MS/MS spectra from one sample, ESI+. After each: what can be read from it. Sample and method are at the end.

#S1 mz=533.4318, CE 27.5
55.055 3
67.055 4
69.071 5 C5H9+
70.066 4 C4H8N+
81.071 7 C6H9+
83.086 3
95.086 7 C7H11+
109.102 4 C8H13+
137.060 85 C8H9O2+
182.154 5 C11H20NO+
184.073 6
210.222 11 C14H28N+
228.232 100 C14H30NO+
306.207 7 C18H28NO3+
Assignment: Ion formula probably C32H57N2O4+. (p = 0.84).

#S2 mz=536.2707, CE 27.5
69.034 9 C4H5O+
83.050 7 C5H7O+
85.029 6 C4H5O2+
87.045 5 C4H7O2+
97.029 8 C5H5O2+
97.065 7 C6H9O+
109.065 12 C7H9O+
115.039 6 C5H7O3+
121.101 15 C9H13+
123.081 100 C8H11O+
125.060 6 C7H9O2+
133.050 5 C5H9O4+
135.117 12 C10H15+
137.132 16 C10H17+
179.143 99 C12H19O+
207.138 16 C13H19O2+
225.149 29 C13H21O3+
299.061 8 C9H15O11+
Assignment: Ion formula probably C24H42NO12+. (p = 0.83).

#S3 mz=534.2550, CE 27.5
69.034 19 C4H5O+
81.034 19 C5H5O+
81.071 39 C6H9+
85.029 42 C4H5O2+
95.086 52 C7H11+
97.029 29 C5H5O2+
105.070 16 C8H9+
107.086 22 C8H11+
109.029 19 C6H5O2+
123.081 20 C8H11O+
127.039 34 C6H7O3+
145.049 17 C6H9O4+
151.075 53 C9H11O2+
187.148 18 C14H19+
205.159 17 C14H21O+
215.143 16 C15H19O+
233.154 63 C15H21O2+
251.164 100 C15H23O3+
Assignment: Ion formula probably C24H40NO12+. (p = 0.88).

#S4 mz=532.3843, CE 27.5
57.071 79 C4H9+ (*C(C)(C)C)
87.045 12 C4H7O2+
89.060 100
91.055 9 C7H7+
93.070 11 C7H9+
121.065 49 C8H9O+
133.086 65
147.080 14 C10H11O+
165.091 21 C10H13O2+
177.112 24
209.117 12 C12H17O3+
221.138 7
233.190 24 C16H25O+ (*CCOc1ccc(C(C)(C)CC(C)(C)C)cc1)
277.216 34 C18H29O2+ (*CCOCCOc1ccc(C(C)(C)CC(C)(C)C)cc1)
321.242 13
403.233 46 C20H35O8+ (*c1ccc(OCCOCCOCCOCCOCCOCCOCCO)cc1)
515.358 48 C28H51O8+ (loss of NH3)
532.384 8 C28H54NO8+ precursor
Assignment: [M+NH4]+ of C28H50O8, probably CC(C)(C)CC(C)(C)c1ccc(OCCOCCOCCOCCOCCOCCOCCO)cc1. Likely class: Benzene and substituted derivatives. (p = 0.75).
Possible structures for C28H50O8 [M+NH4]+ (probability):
CC(C)(C)CC(C)(C)c1ccc(OCCOCCOCCOCCOCCOCCOCCO)cc1, p=0.75
none of these, p=0.25

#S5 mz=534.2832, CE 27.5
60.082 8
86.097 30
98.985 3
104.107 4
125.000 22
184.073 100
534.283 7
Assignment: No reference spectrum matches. Ranked ion formulas (unconfirmed): C25H45NO9P+ (score 0.64, explains 85%). The first would be C25H44NO9P as [M+H]+. If C25H45NO9P+: peaks explained: 184.073 C5H15NO4P+, 125.000 C2H6O4P+, 104.107 C5H14NO+, 86.097 C5H12N+, 60.082 C3H10N+.

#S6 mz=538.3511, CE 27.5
60.082 6 C3H10N+
86.097 29 C5H12N+
98.985 3
104.107 4 C5H14NO+
125.000 18 C2H6O4P+
184.073 100 C5H15NO4P+
520.340 8 C26H51NO7P+ (loss of H2O)
Assignment: Likely formula C26H52NO8P ([M+H]+, ion C26H53NO8P+). Likely class: Glycerophospholipids. (p = 0.75).

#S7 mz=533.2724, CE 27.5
137.060 2 C8H9O2+
201.037 3 C6H10NaO6+
203.053 30 C6H12NaO6+
533.272 100 C27H42NaO9+ precursor
Assignment: Ion formula probably C27H42NaO9+. (p = 0.76).

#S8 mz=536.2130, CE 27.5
73.048 15
91.058 15
151.039 13 C8H7O3+
167.055 21 C5H11O6+
218.073 9
233.096 9 C17H13O+
247.076 8 C17H11O2+
261.091 54 C18H13O2+
274.063 8
289.086 67 C19H13O3+
291.102 11 C19H15O3+
299.062 44 C9H15O11+
321.112 36
339.123 12 C20H19O5+
344.976 9
415.034 10
469.152 16
501.176 100 C26H29O10+ (loss of H2O + NH3)
Assignment: Ion formula probably C26H34NO11+. (p = 0.61).

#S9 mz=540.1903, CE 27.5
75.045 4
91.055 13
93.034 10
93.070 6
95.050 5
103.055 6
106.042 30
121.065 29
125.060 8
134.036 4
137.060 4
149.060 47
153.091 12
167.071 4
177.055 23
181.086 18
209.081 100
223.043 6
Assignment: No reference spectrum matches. Ranked ion formulas (unconfirmed): C25H34NO10S+ (score 0.35, explains 92%); C19H35NNaO15+ (score 0.18, explains 92%). Low-mass fragments fit 125.060 C7H9O2+, 121.065 C8H9O+, 103.055 C8H7+, 95.050 C6H7O+, 93.070 C7H9+, 93.034 C6H5O+, 91.055 C7H7+.

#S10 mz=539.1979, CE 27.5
79.055 18 C6H7+
81.071 12 C6H9+
85.029 22 C4H5O2+
95.050 14 C6H7O+
97.029 10 C5H5O2+
105.070 14 C8H9+
107.050 11 C7H7O+
109.065 26 C7H9O+
111.081 30 C7H11O+
127.039 53 C6H7O3+
133.065 11 C9H9O+
137.060 12 C8H9O2+
151.039 13 C8H7O3+
151.076 18 C9H11O2+
153.055 25 C8H9O3+
179.070 68 C10H11O3+
197.081 100 C10H13O4+
215.092 39 C10H15O5+
Assignment: Ion formula probably C22H35O15+. (p = 0.87).

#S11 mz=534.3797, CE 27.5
67.055 12 C5H7+
69.071 11 C5H9+
70.066 11 C4H8N+
81.071 16 C6H9+
88.076 12 C4H10NO+
95.086 10 C7H11+
102.092 10 C5H12NO+
109.102 100 C8H13+
127.112 44 C8H15O+
133.101 10 C10H13+
161.096 13 C11H13O+
173.118 9 C9H17O3+
197.117 94 C11H17O3+
203.144 15 C14H19O+
215.128 26 C11H19O4+
219.174 73 C15H23O+
256.264 56 C16H34NO+
285.222 22 C20H29O+
Assignment: Ion formula probably C31H52NO6+. (p = 0.86).
Possible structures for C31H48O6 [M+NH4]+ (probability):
Fusidic acid, CC(=O)OC1CC2(C)C(CC(O)C3C4(C)CCC(O)C(C)C4CCC32C)C1=C(CCC=C(C)C)C(=O)O, p=0.26
C=C(CCC(OC=O)C1C(O)CC2(C)C34CCC5(OO3)C(C)(CCC(O)C5(C)C)C4=CCC12C)C(C)C, p=0.06
CC(=O)OC1CCC2(C)C(CCC3(C)C2C(O)CC2C(=C(CCC=C(C)C)C(=O)O)C(O)CC23C)C1C, p=0.06
none of these, p=0.62

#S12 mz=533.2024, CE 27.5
69.034 8 C4H5O+
79.055 8 C6H7+
85.029 13 C4H5O2+
105.070 8 C8H9+
107.049 14 C7H7O+
129.070 8 C10H9+
133.065 9 C9H9O+
161.060 11 C10H9O2+
167.070 100 C9H11O3+
175.076 49 C11H11O2+
187.075 15 C12H11O2+
191.070 12 C11H11O3+
193.086 17 C11H13O3+
199.076 12 C13H11O2+
309.111 9
321.112 14 C20H17O4+
341.138 25 C20H21O5+
353.138 27 C21H21O5+
Assignment: Tentatively COc1cc(C2Oc3c(OC)cc(C=CCO)cc3C2COC2OC(CO)C(O)C(O)C2O)cc(OC)c1O or a related isomer (C27H34O12, [M+H-H2O]+). Likely class: 2-arylbenzofuran flavonoids. (p = 0.51).

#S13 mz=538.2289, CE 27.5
85.029 13 C4H5O2+
94.042 4
103.055 5 C8H7+
131.049 9 C9H7O+
137.060 100 C8H9O2+
147.080 5 C10H11O+
161.060 12 C10H9O2+
163.075 18 C10H11O2+
175.075 60 C11H11O2+
187.075 6 C12H11O2+
199.075 7 C13H11O2+
219.081 8 C16H11O+
231.081 6 C17H11O+
251.106 11 C17H15O2+
279.102 8 C18H15O3+
291.102 11 C19H15O3+
311.128 29 C19H19O4+
323.128 20
Assignment: Tentatively COc1cc(C2Oc3c(OC)cc(C=CCO)cc3C2COC2OC(CO)C(O)C(O)C2O)ccc1O or a related isomer (C26H32O11, [M+NH4]+). Likely class: 2-arylbenzofuran flavonoids. (p = 0.51).
Possible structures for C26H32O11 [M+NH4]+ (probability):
Dehydrodiconiferyl alcohol 4-O-beta-D-glucopyranoside, COc1cc(C2Oc3c(OC)cc(C=CCO)cc3C2CO)ccc1OC1OC(CO)C(O)C(O)C1O, p=0.30
COc1cc(C2Oc3c(OC)cc(C=CCO)cc3C2COC2OC(CO)C(O)C(O)C2O)ccc1O, p=0.05
COc1cc(C2Oc3c(OC)cc(C=CCOC4OC(CO)C(O)C(O)C4O)cc3C2CO)ccc1O, p=0.05
none of these, p=0.60

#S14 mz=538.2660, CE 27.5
67.055 3
70.066 4
81.071 5 C6H9+
91.054 12 C7H7+
95.086 6 C7H11+
119.049 27 C8H7O+
147.044 100 C9H7O2+
224.201 23 C14H26NO+
242.211 6 C14H28NO2+
301.061 3
374.217 14 C18H32NO7+
392.228 33 C18H34NO8+
520.255 6 C27H38NO9+ (loss of H2O)
538.265 18 C27H40NO10+ precursor
Assignment: Ion formula probably C27H40NO10+. (p = 0.57).

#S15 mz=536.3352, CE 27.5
60.082 7 C3H10N+
71.074 4
86.097 34 C5H12N+
98.985 3
104.107 6 C5H14NO+
125.000 23 C2H6O4P+
184.073 100 C5H15NO4P+
536.335 12 C26H51NO8P+ precursor
Assignment: Likely formula C26H50NO8P ([M+H]+, ion C26H51NO8P+). Likely class: Glycerophospholipids. (p = 0.97).

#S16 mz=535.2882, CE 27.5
91.058 1
160.039 1
166.087 2
167.056 1
177.055 1
201.037 4 C6H10NaO6+
203.053 36 C6H12NaO6+
299.062 3
317.151 2
373.139 1
535.288 100 C27H44NaO9+ precursor
Assignment: Ion formula probably C27H44NaO9+. (p = 0.87).

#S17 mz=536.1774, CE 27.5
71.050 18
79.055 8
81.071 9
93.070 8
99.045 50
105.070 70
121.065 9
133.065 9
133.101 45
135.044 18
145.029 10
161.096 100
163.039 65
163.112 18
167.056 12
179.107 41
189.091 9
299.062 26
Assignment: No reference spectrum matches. No confident formula. Low-mass fragments fit 163.112 C11H15O+, 133.101 C10H13+, 121.065 C8H9O+, 105.070 C8H9+, 99.045 C5H7O2+, 93.070 C7H9+, 81.071 C6H9+.

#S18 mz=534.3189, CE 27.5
60.082 7 C3H10N+
86.097 30 C5H12N+
98.985 3
104.107 4 C5H14NO+
125.000 20 C2H6O4P+
184.073 100 C5H15NO4P+
534.320 4 C26H49NO8P+ precursor
Assignment: Likely the lipid PC 18:2 (C26H48NO8P, [M+H]+). (p = 0.72).

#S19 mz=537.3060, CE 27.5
69.034 58 C4H5O+
69.071 43 C5H9+
81.034 56 C5H5O+
81.071 59 C6H9+
85.029 100 C4H5O2+
87.008 41 C3H3O3+
95.086 56 C7H11+
97.029 39 C5H5O2+
105.070 34 C8H9+
107.086 46 C8H11+
109.029 60 C6H5O2+
109.102 44 C8H13+
119.086 38 C9H11+
127.039 74 C6H7O3+
149.132 38 C11H17+
163.148 51 C12H19+
271.242 69 C20H31+
289.252 35 C20H33O+
Assignment: Ion formula probably C29H45O9+. (p = 0.81).

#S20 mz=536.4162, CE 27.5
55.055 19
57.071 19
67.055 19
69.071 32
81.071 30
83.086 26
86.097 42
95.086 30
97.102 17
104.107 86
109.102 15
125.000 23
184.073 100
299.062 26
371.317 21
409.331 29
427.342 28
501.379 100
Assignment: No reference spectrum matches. No confident formula. Mass differences fit H2O + NH3 to 501.379. Low-mass fragments fit 109.102 C8H13+, 104.107 C5H14NO+, 97.102 C7H13+, 95.086 C7H11+, 86.097 C5H12N+, 83.086 C6H11+.

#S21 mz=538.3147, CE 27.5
55.055 10 C4H7+
57.034 5 C3H5O+
58.066 6 C3H8N+
67.055 21 C5H7+
69.071 12 C5H9+
69.101 5
79.055 6 C6H7+
81.071 23 C6H9+
83.086 7 C6H11+
86.061 23 C4H8NO+
91.055 4
93.070 6 C7H9+
95.086 14 C7H11+
97.102 3
107.086 4 C8H11+
109.101 6 C8H13+
337.274 100 C21H37O3+
Assignment: Ion formula probably C25H49NO9P+. The call may need more than this one scan. (p = 0.69).

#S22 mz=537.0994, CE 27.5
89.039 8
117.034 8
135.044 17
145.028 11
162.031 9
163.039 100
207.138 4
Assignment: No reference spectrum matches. Ranked ion formulas (unconfirmed): C22H21N2O14+ (score 0.25, explains 97%); C25H22NaO12+ (score 0.17, explains 92%). Low-mass fragments fit 89.039 C7H5+.

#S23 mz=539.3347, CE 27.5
193.120 93 C10H18NaO2+
237.110 50 C11H18NaO4+
539.334 100 C31H48NaO6+ precursor
Assignment: Likely formula C31H48O6 ([M+Na]+, ion C31H48NaO6+). (p = 0.74).

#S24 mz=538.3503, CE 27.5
60.082 7 C3H10N+
71.074 4
86.097 35 C5H12N+
98.985 3
104.107 5 C5H14NO+
125.000 23 C2H6O4P+
184.073 100 C5H15NO4P+
538.351 12 C26H53NO8P+ precursor
Assignment: Likely formula C26H52NO8P ([M+H]+, ion C26H53NO8P+). Likely class: Glycerophospholipids. (p = 0.75).

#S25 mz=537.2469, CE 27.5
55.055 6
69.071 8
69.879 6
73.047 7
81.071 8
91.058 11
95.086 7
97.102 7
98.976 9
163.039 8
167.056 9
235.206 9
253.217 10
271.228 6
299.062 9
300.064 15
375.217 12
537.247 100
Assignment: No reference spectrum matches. No confident formula. Low-mass fragments fit 97.102 C7H13+.

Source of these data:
Source given for the study: Sagittaria trifolia
Instrument: Q Exactive
Data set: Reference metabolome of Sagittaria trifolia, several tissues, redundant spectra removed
